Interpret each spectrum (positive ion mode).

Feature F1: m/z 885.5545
Dominant at m/z 117.091 [C6H13O2+]	175.133 [C9H19O3+]	233.175	547.233 [C33H31N4O4+]	607.257	885.555 [precursor].
Major at m/z 87.044 [C4H7O2+]	99.081 [C6H11O+]	101.096 [C6H13O+]	108.086	115.076 [C6H11O2+]	157.122 [C9H17O2+]	291.214	389.250	505.331	548.236	606.255	608.252	621.419 [C45H53N2+]	679.463 [C48H59N2O+]	737.506	795.546 [C54H71N2O3+ loss of CH2N2O3]	882.670.
Minor at m/z 244.163	262.198	299.736	447.297 [C24H39N4O4+]	853.590.
Call: C55H73N4O6+; most likely C55H72N4O6 as [M+H]+. No structure assigned. (p = 0.75). Observed at 9.4 min.
Candidates for C55H72N4O6 [M+H]+, with the chance of each: C=CC1=C(C)C2=NC1=CC1=NC(=C(CC)C1=CO)C=c1[nH]c3c(c1C)C(=O)C(C(=O)OC)C=3C1=NC(=C2)C(C)C1CCC(=O)OCC=C(C)CCCC(C)CCCC(C)CCCC(C)C 16% | C=CC1=C(C)C2=NC1=CC1=NC(=CC3=NC4=C(C5=NC(=C2)C(C)C5CCC(=O)OCC=C(C)CCCC(C)CCCC(C)CCCC(C)C)C(O)(C(=O)OC)C(=O)C4=C3C)C(CC)=C1C 7% | C=CC1=C2C=C3N=C(C=c4[nH]c5c(c4C)C(=O)C(C(=O)OC)C=5C4=NC(=CC(=N2)C1=CO)C(C)C4CCC(=O)OCC=C(C)CCCC(C)CCCC(C)CCCC(C)C)C(CC)=C3C 3% | none of these 74%

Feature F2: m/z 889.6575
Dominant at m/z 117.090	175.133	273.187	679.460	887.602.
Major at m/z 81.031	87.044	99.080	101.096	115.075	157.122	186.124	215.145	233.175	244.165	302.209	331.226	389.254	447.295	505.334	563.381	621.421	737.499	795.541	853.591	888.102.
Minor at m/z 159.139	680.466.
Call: By mass alone: 157.122 C9H17O2+, 117.090 C6H13O2+, 115.075 C6H11O2+, 101.096 C6H13O+, 87.044 C4H7O2+. Formula: undetermined. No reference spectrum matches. Observed at 9.3 min.

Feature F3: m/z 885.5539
Dominant at m/z 547.234 [C33H31N4O4+]	885.552 [precursor].
Major at m/z 117.090 [C6H13O2+]	607.253 [C35H35N4O6+].
Minor at m/z 87.044 [C4H7O2+]	99.082	115.074	159.134	175.132	233.178 [C15H23NO+•]	473.198 [C32H27NO3+•]	474.206 [C32H28NO3+]	545.216 [C33H29N4O4+]	548.240 [C33H32N4O4+•]	549.247 [C33H33N4O4+]	563.377	579.255	606.246 [C35H34N4O6+•]	608.259	609.257	621.429 [C43H57O3+]	679.459 [C48H59N2O+]	857.559 [C54H73N4O5+ loss of CO]	881.618	883.676.
Trace at m/z 291.218 [C16H27N4O+]	447.220	881.670.
Call: C55H73N4O6+; most likely C55H72N4O6 as [M+H]+. No structure assigned. This scan alone may not settle the call. (p = 0.75). Observed at 9.5 min.
Candidates for C55H72N4O6 [M+H]+, with the chance of each: Pheophytin-b, C=Cc1c(C)c2cc3nc(c4c5[nH]c(cc6nc(cc1[nH]2)C(C=O)=C6CC)c(C)c5C(=O)C4C(=O)OC)C(CCC(=O)OCC=C(C)CCCC(C)CCCC(C)CCCC(C)C)C3C 17% | C=CC1=C(C)c2cc3[nH]c(c4c5nc(cc6[nH]c(cc1n2)c(C=O)c6CC)C(C)=C5C(=O)C4C(=O)OC)C(CCC(=O)OCC=C(C)CCCC(C)CCCC(C)CCCC(C)C)C3C 9% | CCC1=C(C)c2cc3[nH]c(cc4nc(c5c6[nH]c(cc1n2)c(C)c6C(O)=C5C(=O)OC)C(CCC(=O)OCC=C(C)CCCC(C)CCCC(C)CCCC(C)C)=C4C)c(C)c3C(C)=O 3% | none of these 71%

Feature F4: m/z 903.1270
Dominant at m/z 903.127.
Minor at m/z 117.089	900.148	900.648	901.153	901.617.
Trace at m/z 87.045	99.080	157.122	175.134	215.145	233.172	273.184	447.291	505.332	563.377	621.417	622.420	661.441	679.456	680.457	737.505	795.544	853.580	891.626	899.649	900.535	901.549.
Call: By mass alone: 157.122 C9H17O2+, 99.080 C6H11O+. Formula: undetermined. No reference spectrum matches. Observed at 9.3 min.

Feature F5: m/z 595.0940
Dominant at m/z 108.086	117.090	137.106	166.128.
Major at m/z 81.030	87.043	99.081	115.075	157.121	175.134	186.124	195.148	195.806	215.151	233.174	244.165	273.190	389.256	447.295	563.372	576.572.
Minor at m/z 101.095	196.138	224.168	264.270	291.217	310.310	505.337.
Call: By mass alone: 115.075 C6H11O2+, 99.081 C6H11O+. Formula: undetermined. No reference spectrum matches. Observed at 9.3 min.

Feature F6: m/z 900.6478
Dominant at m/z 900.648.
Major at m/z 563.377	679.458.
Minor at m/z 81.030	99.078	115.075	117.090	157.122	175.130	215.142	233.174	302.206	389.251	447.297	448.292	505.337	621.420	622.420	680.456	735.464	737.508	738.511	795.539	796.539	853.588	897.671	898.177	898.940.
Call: By mass alone: 157.122 C9H17O2+, 115.075 C6H11O2+. Formula: undetermined. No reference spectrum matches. Observed at 9.3 min.

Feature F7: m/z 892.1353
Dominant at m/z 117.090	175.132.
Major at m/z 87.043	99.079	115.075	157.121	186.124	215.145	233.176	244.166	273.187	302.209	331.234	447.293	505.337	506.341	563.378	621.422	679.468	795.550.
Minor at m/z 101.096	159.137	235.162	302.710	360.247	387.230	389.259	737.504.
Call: By mass alone: 117.090 C6H13O2+, 115.075 C6H11O2+, 101.096 C6H13O+. Formula: undetermined. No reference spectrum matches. Observed at 9.3 min.

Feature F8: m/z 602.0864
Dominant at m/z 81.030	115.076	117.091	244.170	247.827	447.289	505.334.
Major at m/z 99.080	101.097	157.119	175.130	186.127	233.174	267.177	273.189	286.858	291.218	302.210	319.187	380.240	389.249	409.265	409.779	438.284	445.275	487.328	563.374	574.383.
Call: By mass alone: 117.091 C6H13O2+, 115.076 C6H11O2+, 99.080 C6H11O+. Formula: undetermined. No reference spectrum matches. Observed at 9.3 min.

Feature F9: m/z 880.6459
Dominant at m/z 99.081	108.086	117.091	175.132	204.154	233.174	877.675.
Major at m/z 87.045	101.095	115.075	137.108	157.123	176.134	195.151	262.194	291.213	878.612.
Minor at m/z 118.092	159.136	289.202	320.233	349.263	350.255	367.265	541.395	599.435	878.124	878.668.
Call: By mass alone: 117.091 C6H13O2+, 115.075 C6H11O2+, 99.081 C6H11O+. Formula: undetermined. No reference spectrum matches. Observed at 9.3 min.

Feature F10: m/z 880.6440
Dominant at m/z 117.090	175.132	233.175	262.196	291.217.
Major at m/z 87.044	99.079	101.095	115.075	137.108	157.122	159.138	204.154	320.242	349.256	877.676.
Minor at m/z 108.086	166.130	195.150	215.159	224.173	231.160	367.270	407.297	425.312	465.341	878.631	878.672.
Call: By mass alone: 159.138 C9H19O2+, 157.122 C9H17O2+, 117.090 C6H13O2+, 115.075 C6H11O2+, 87.044 C4H7O2+. Formula: undetermined. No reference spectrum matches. Observed at 9.3 min.

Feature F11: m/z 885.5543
Dominant at m/z 547.236 [C35H33NO5+•]	607.253 [C35H35N4O6+]	885.550 [precursor].
Major at m/z 117.090 [C6H13O2+]	175.134	233.174 [C12H25O4+]	606.248 [C35H34N4O6+•]	608.261 [C35H36N4O6+•].
Minor at m/z 87.045	101.094	108.086	115.076 [C6H11O2+]	137.106	157.120	166.127	262.194	291.216 [C15H31O5+]	474.198 [C36H26O+•]	505.332 [C34H41N4+]	548.235	563.374 [C37H47N4O+]	579.258 [C34H35N4O5+]	679.462 [C48H59N2O+]	737.506	881.280	881.629	882.662	883.669.
Call: C55H73N4O6+; most likely C55H72N4O6 as [M+H]+. No structure assigned. Likely class: Tetrapyrroles and derivatives. (p = 0.74). Observed at 9.4 min.
Candidates for C55H72N4O6 [M+H]+, with the chance of each: C=CC1=C(C)C2=NC1=CC1=NC(=C(CC)C1=CO)C=c1[nH]c3c(c1C)C(=O)C(C(=O)OC)C=3C1=NC(=C2)C(C)C1CCC(=O)OCC=C(C)CCCC(C)CCCC(C)CCCC(C)C 16% | C=CC1=C(C)C2=NC1=CC1=NC(=CC3=NC4=C(C5=NC(=C2)C(C)C5CCC(=O)OCC=C(C)CCCC(C)CCCC(C)CCCC(C)C)C(O)(C(=O)OC)C(=O)C4=C3C)C(CC)=C1C 7% | C=CC1=C2C=C3N=C(C=c4[nH]c5c(c4C)C(=O)C(C(=O)OC)C=5C4=NC(=CC(=N2)C1=CO)C(C)C4CCC(=O)OCC=C(C)CCCC(C)CCCC(C)CCCC(C)C)C(CC)=C3C 3% | none of these 74%

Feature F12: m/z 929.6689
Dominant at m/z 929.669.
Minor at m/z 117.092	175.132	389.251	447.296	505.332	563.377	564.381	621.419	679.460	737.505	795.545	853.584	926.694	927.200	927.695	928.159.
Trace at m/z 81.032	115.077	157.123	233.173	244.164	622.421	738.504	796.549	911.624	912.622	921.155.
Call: Formula: undetermined. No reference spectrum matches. Observed at 9.5 min.

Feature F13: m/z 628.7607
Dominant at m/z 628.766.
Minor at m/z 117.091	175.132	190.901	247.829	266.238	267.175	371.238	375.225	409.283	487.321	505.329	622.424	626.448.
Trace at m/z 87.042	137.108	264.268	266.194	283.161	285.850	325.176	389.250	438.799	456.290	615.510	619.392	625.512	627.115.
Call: Reads as inorganic or metal-containing ion. This scan alone may not settle the call. (p = 0.68). Observed at 9.5 min.

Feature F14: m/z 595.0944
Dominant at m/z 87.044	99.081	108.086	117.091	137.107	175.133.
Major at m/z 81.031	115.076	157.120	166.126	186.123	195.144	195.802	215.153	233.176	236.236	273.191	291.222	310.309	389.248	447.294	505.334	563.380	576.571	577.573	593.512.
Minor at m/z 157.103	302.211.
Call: By mass alone: 117.091 C6H13O2+, 115.076 C6H11O2+, 99.081 C6H11O+, 87.044 C4H7O2+. Formula: undetermined. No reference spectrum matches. Observed at 9.3 min.

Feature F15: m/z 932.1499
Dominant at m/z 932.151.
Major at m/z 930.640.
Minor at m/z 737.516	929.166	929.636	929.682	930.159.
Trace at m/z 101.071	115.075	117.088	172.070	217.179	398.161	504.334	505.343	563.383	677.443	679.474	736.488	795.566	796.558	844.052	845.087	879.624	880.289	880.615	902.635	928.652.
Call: By mass alone: 115.075 C6H11O2+, 101.071 C4H9N2O+. Formula: undetermined. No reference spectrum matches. Observed at 9.4 min.

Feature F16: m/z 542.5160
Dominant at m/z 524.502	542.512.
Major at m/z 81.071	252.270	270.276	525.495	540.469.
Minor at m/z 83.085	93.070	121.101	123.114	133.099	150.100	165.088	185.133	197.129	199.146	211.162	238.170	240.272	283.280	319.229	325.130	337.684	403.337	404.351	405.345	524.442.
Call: Ion formula C33H68NO4+; adduct and structure open. This scan alone may not settle the call. Observed at 9.4 min.

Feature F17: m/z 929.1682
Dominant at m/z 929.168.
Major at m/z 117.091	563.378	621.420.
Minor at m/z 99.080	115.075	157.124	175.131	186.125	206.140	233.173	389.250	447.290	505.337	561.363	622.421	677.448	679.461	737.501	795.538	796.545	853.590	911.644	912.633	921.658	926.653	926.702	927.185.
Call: By mass alone: 117.091 C6H13O2+, 115.075 C6H11O2+, 99.080 C6H11O+. Formula: undetermined. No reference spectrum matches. Observed at 9.5 min.

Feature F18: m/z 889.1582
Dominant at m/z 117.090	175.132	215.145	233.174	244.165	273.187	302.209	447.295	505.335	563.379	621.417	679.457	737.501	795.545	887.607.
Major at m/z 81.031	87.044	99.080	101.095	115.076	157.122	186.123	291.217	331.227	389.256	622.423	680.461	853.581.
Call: By mass alone: 157.122 C9H17O2+, 117.090 C6H13O2+, 99.080 C6H11O+, 87.044 C4H7O2+. Formula: undetermined. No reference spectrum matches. Observed at 9.3 min.

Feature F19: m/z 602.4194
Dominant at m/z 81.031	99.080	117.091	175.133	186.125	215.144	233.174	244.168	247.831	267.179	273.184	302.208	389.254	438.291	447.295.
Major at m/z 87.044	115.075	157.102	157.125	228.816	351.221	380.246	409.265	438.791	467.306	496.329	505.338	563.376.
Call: By mass alone: 117.091 C6H13O2+, 115.075 C6H11O2+, 99.080 C6H11O+, 87.044 C4H7O2+. Formula: undetermined. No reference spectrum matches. Observed at 9.3 min.

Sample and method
Organism or sample type: Homo sapiens
Acquired on: maXis
Material: feces
Title: Danone fermentation study
